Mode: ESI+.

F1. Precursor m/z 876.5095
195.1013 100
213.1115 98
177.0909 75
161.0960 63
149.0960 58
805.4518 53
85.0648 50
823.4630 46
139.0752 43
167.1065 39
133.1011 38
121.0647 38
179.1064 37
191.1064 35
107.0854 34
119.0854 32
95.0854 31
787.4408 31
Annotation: Low-mass fragments fit 149.0960 C10H13O+, 121.0647 C8H9O+, 119.0854 C9H11+, 107.0854 C8H11+, 95.0854 C7H11+, 85.0648 C5H9O+. No confident formula. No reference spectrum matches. Observed at 10.6 min.

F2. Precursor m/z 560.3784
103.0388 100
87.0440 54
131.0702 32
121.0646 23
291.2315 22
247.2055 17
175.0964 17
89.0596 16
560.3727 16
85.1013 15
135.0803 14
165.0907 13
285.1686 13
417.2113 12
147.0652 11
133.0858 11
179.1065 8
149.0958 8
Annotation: Low-mass fragments fit 149.0958 C10H13O+, 147.0652 C6H11O4+, 135.0803 C9H11O+, 131.0702 C6H11O3+, 121.0646 C8H9O+, 103.0388 C4H7O3+, 89.0596 C4H9O2+, 87.0440 C4H7O2+, 85.1013 C6H13+. No confident formula. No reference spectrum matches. Observed at 10.6 min.

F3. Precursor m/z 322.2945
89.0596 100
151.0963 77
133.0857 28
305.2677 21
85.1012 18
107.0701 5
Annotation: Low-mass fragments fit 151.0963 C6H15O4+, 107.0701 C4H11O3+, 89.0596 C4H9O2+, 85.1012 C6H13+. No confident formula. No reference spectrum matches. Observed at 10.6 min.

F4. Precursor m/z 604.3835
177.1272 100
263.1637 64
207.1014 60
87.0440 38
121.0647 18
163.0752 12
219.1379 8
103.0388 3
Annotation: Low-mass fragments fit 121.0647 C8H9O+, 87.0440 C4H7O2+. No confident formula. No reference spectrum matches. Observed at 10.6 min.

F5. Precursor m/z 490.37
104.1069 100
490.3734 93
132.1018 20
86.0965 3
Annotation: Low-mass fragments fit 132.1018 C6H14NO2+, 104.1069 C5H14NO+. No confident formula. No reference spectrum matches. Observed at 10.7 min.

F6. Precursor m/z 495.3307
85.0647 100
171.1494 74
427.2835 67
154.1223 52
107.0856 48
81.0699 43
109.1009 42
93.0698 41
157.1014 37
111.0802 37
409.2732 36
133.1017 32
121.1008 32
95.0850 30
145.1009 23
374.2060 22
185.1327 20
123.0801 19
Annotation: Low-mass fragments fit 171.1494 C9H19N2O+, 157.1014 C12H13+, 154.1223 C9H16NO+, 123.0801 C8H11O+, 121.1008 C9H13+, 111.0802 C7H11O+, 109.1009 C8H13+, 107.0856 C8H11+, 95.0850 C7H11+, 93.0698 C7H9+, 85.0647 C5H9O+, 81.0699 C6H9+. No confident formula. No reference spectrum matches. Observed at 10.7 min.

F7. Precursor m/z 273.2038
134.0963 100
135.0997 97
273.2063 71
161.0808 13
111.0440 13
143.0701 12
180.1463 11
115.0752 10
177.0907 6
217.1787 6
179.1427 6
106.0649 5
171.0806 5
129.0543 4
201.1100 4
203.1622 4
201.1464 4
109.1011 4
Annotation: Low-mass fragments fit 134.0963 C9H12N+, 106.0649 C7H8N+. No confident formula. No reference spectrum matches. Observed at 10.7 min.

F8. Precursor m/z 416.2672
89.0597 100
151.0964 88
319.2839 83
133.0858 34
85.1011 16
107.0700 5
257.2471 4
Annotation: Low-mass fragments fit 151.0964 C6H15O4+, 107.0700 C4H11O3+, 89.0597 C4H9O2+, 85.1011 C6H13+. No confident formula. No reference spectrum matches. Observed at 10.7 min.

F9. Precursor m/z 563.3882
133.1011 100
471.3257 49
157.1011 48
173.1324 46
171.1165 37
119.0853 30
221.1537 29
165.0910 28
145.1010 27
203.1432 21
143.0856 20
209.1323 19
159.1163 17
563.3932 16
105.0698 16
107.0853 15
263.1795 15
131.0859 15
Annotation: Low-mass fragments fit 173.1324 C13H17+, 171.1165 C13H15+, 165.0910 C10H13O2+, 159.1163 C12H15+, 157.1011 C12H13+, 143.0856 C11H11+, 131.0859 C10H11+, 119.0853 C9H11+, 107.0853 C8H11+, 105.0698 C8H9+. No confident formula. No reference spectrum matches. Observed at 10.8 min.

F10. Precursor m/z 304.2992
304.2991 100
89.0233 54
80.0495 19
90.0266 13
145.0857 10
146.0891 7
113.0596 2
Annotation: Low-mass fragments fit 89.0233 C3H5O3+, 80.0495 C5H6N+. No confident formula. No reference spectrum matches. Observed at 10.8 min.

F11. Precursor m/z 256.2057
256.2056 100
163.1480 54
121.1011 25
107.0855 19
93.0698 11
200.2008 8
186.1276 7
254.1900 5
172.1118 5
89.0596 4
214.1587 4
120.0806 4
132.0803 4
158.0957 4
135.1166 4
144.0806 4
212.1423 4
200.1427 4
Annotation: Low-mass fragments fit 172.1118 C12H14N+, 163.1480 C12H19+, 158.0957 C11H12N+, 144.0806 C10H10N+, 135.1166 C10H15+, 132.0803 C9H10N+, 121.1011 C9H13+, 120.0806 C8H10N+, 107.0855 C8H11+, 93.0698 C7H9+. No confident formula. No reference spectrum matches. Observed at 10.8 min.

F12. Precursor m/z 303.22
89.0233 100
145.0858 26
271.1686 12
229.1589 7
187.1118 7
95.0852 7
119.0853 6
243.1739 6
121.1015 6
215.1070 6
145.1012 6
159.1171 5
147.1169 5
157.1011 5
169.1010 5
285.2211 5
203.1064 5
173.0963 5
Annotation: Low-mass fragments fit 95.0852 C7H11+, 89.0233 C3H5O3+. No confident formula. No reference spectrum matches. Observed at 10.8 min.

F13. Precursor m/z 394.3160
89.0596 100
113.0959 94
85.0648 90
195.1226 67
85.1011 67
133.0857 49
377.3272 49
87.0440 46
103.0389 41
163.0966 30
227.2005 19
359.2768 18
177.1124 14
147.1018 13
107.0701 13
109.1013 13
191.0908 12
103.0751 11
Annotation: Low-mass fragments fit 163.0966 C7H15O4+, 147.1018 C7H15O3+, 113.0959 C7H13O+, 109.1013 C8H13+, 107.0701 C4H11O3+, 103.0751 C5H11O2+, 103.0389 C4H7O3+, 89.0596 C4H9O2+, 87.0440 C4H7O2+, 85.1011 C6H13+, 85.0648 C5H9O+. No confident formula. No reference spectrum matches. Observed at 10.8 min.

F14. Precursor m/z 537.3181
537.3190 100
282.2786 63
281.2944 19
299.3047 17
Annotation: No confident formula. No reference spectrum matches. Observed at 10.9 min.

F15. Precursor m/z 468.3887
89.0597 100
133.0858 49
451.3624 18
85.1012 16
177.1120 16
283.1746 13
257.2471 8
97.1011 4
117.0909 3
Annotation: Low-mass fragments fit 89.0597 C4H9O2+, 85.1012 C6H13+. No confident formula. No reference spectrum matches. Observed at 10.9 min.

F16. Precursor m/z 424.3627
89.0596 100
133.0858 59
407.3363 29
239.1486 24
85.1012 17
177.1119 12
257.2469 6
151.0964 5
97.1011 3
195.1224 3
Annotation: Low-mass fragments fit 89.0596 C4H9O2+, 85.1012 C6H13+. No confident formula. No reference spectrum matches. Observed at 10.9 min.

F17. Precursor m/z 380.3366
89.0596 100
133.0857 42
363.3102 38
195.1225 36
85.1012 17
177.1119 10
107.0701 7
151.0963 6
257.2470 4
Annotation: Low-mass fragments fit 151.0963 C6H15O4+, 107.0701 C4H11O3+, 89.0596 C4H9O2+, 85.1012 C6H13+. No confident formula. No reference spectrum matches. Observed at 10.9 min.

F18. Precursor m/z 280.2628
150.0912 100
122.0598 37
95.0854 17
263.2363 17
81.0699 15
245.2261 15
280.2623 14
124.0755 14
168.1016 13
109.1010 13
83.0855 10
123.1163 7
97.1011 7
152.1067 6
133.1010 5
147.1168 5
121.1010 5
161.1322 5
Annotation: Low-mass fragments fit 152.1067 C9H14NO+, 124.0755 C7H10NO+, 123.1163 C9H15+, 109.1010 C8H13+, 97.1011 C7H13+, 95.0854 C7H11+, 83.0855 C6H11+, 81.0699 C6H9+. No confident formula. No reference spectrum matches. Observed at 10.9 min.

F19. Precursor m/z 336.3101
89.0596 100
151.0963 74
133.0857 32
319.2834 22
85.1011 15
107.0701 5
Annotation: Low-mass fragments fit 151.0963 C6H15O4+, 107.0701 C4H11O3+, 89.0596 C4H9O2+, 85.1011 C6H13+. No confident formula. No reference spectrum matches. Observed at 10.9 min.

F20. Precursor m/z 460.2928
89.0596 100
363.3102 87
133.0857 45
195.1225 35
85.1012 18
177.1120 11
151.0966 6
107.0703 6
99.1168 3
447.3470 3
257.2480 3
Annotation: Low-mass fragments fit 151.0966 C6H15O4+, 107.0703 C4H11O3+, 89.0596 C4H9O2+, 85.1012 C6H13+. No confident formula. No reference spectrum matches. Observed at 10.9 min.

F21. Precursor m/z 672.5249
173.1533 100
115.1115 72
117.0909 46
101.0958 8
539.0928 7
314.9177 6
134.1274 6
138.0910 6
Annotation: Low-mass fragments fit 173.1533 C10H21O2+, 138.0910 C8H12NO+, 117.0909 C6H13O2+, 115.1115 C7H15O+, 101.0958 C6H13O+. No confident formula. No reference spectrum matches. Observed at 10.9 min.

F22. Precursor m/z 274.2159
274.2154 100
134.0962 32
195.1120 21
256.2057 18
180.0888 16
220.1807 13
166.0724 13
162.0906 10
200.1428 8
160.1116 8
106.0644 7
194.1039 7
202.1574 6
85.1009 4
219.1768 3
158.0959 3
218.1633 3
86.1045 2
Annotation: Low-mass fragments fit 160.1116 C11H14N+, 158.0959 C11H12N+, 134.0962 C9H12N+, 106.0644 C7H8N+, 85.1009 C6H13+. No confident formula. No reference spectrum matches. Observed at 10.9 min.

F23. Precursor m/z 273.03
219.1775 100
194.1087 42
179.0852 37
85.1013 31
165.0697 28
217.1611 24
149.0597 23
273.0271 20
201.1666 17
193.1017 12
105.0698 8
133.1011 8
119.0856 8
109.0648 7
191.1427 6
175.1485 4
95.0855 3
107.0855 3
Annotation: No confident formula. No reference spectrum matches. Observed at 10.9 min.

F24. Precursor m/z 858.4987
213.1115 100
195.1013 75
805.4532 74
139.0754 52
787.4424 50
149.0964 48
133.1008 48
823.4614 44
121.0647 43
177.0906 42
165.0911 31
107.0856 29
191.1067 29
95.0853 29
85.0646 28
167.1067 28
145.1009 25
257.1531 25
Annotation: Low-mass fragments fit 167.1067 C10H15O2+, 165.0911 C10H13O2+, 149.0964 C10H13O+, 139.0754 C8H11O2+, 121.0647 C8H9O+, 107.0856 C8H11+, 95.0853 C7H11+, 85.0646 C5H9O+. No confident formula. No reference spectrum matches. Observed at 11.0 min.

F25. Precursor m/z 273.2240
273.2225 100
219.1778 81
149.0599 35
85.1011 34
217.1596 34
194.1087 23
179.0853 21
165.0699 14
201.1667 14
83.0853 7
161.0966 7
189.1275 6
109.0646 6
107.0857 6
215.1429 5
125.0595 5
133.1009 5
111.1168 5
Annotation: Low-mass fragments fit 111.1168 C8H15+, 85.1011 C6H13+, 83.0853 C6H11+. No confident formula. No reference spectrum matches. Observed at 11.0 min.
